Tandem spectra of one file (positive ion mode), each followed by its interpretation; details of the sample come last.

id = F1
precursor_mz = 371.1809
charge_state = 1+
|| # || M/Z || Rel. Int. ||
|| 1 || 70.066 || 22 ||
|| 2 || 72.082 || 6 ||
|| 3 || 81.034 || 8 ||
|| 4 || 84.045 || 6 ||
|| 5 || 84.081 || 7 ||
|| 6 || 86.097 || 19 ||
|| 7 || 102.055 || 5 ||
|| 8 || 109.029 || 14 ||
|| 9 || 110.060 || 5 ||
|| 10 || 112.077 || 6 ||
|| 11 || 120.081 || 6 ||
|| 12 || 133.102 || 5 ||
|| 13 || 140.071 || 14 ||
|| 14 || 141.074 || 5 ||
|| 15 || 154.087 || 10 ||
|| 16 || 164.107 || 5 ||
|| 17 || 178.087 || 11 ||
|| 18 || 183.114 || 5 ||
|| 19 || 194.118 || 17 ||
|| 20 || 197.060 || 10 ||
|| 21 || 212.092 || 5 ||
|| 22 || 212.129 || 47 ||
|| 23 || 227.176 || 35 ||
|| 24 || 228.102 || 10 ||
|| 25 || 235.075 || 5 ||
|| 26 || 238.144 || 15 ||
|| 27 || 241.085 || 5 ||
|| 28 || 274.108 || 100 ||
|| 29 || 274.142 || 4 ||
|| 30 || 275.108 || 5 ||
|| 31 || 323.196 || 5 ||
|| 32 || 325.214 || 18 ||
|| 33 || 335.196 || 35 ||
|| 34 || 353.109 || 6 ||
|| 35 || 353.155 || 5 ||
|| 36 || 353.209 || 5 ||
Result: Small ions: 154.087 C8H12NO2+, 140.071 C7H10NO2+, 133.102 C10H13+, 120.081 C8H10N+, 112.077 C6H10NO+, 109.029 C6H5O2+, 102.055 C4H8NO2+, 86.097 C5H12N+, 84.081 C5H10N+, 84.045 C4H6NO+, 81.034 C5H5O+, 72.082 C4H10N+, 70.066 C4H8N+. Observed at 536 s.

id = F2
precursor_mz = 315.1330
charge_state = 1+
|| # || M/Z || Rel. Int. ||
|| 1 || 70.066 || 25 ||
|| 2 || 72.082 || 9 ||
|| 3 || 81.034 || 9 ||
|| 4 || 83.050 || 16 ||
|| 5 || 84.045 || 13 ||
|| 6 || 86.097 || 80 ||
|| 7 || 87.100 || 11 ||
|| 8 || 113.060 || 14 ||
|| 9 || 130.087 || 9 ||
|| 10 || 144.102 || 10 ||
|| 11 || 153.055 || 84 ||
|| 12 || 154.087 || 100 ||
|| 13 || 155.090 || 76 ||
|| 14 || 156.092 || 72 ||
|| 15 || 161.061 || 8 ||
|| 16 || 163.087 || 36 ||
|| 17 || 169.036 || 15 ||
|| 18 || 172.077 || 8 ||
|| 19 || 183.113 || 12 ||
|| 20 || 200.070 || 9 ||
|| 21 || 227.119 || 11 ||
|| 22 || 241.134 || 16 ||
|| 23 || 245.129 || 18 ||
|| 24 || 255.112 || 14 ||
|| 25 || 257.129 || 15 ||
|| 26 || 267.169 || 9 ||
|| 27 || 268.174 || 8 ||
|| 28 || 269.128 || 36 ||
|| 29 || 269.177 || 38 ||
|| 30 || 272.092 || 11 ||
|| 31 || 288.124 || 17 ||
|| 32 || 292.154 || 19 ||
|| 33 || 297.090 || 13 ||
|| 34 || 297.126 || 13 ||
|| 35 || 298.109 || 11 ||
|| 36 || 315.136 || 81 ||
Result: Tentative formulas, best first: C17H19N2O4+, score 0.76. If right, neutral C17H18N2O4, [M+H]+. Assuming C17H19N2O4+: main product ions: 298.109 C17H16NO4+, 288.124 C16H18NO4+, 257.129 C15H17N2O2+, 245.129 C14H17N2O2+, 241.134 C15H17N2O+, 227.119 C14H15N2O+, 183.113 C9H15N2O2+, 172.077 C11H10NO+, 163.087 C9H11N2O+, 161.061 C10H9O2+, 154.087 C8H12NO2+, 153.055 C8H9O3+, 144.102 C7H14NO2+, 130.087 C6H12NO2+, 113.060 C6H9O2+, 86.097 C5H12N+, 84.045 C4H6NO+, 83.050 C5H7O+, 81.034 C5H5O+, 72.082 C4H10N+, 70.066 C4H8N+. Precursor loses HCN to 288.124, CH2O2 to 269.128, C2H4O2 to 255.112, C2H2O3 to 241.134. Observed at 536 s.

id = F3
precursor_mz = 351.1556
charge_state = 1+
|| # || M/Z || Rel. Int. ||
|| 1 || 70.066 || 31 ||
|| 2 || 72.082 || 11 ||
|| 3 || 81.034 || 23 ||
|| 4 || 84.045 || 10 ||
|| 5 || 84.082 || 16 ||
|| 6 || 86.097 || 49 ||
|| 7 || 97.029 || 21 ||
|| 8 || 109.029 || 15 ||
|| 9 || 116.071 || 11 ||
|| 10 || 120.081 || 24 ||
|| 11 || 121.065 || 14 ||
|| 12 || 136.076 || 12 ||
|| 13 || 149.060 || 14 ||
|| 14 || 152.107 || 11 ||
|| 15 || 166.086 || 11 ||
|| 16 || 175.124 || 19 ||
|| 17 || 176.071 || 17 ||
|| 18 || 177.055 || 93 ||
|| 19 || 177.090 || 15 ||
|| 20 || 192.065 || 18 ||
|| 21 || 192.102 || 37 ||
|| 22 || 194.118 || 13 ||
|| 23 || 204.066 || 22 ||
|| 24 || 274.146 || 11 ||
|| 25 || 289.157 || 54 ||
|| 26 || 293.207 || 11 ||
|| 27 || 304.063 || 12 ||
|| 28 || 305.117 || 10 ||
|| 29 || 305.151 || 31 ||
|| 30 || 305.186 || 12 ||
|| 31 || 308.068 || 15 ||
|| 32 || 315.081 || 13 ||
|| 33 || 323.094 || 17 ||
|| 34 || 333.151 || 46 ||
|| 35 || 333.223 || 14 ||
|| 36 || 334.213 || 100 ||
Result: Precursor loses CH2O2 to 305.151, C6H8O6 to 175.124. Small ions: 136.076 C8H10NO+, 121.065 C8H9O+, 120.081 C8H10N+, 116.071 C5H10NO2+, 109.029 C6H5O2+, 97.029 C5H5O2+, 86.097 C5H12N+, 84.082 C5H10N+, 84.045 C4H6NO+, 81.034 C5H5O+, 72.082 C4H10N+, 70.066 C4H8N+. Observed at 536 s.

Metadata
Source given for the study: cereal vinegar sediment (food)
Mass spectrometer: Q Exactive HF-X
Study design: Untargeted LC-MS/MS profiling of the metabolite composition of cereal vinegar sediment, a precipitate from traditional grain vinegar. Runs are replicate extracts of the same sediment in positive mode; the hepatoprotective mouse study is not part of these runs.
Extract: 80% methanol
Method: positive mode, HSS T3, Q Exactive HF-X
Material: cereal vinegar sediment
Dataset: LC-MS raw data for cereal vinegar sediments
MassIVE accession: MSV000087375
